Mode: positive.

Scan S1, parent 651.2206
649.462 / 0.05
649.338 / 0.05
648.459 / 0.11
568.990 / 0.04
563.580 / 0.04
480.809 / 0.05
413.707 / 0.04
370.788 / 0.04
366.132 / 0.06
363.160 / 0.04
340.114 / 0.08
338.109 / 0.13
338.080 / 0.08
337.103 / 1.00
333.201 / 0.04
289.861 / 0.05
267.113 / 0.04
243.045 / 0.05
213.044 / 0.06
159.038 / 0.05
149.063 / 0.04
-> Tentative composition C36H36NaO10+. Estimated probability 0.54. Retention 446 s.

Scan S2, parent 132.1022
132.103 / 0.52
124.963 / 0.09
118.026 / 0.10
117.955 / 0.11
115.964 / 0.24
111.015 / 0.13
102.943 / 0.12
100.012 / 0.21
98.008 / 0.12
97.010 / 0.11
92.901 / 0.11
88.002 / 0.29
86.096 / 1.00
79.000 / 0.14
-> Composition C6H14NO2+; not identified further. This scan alone may not settle the call. Much of the strong signal is not assigned to this ion. Retention 443 s.

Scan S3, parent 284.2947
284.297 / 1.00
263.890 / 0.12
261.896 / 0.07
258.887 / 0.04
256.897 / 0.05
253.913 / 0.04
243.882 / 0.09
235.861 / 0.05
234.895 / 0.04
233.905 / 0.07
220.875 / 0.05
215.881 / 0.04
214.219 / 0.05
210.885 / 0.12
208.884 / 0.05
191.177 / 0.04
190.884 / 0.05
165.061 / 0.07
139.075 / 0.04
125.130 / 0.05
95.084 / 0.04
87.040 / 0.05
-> Tentative composition C18H38NO+. Retention 442 s.

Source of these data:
MS platform: maXis
Run type: blank
Data set: CMI - UVA Fecal Metabolomics 10.11.2018
Keywords: CMI, GNPS, Fecal, Metabolomics
Accession: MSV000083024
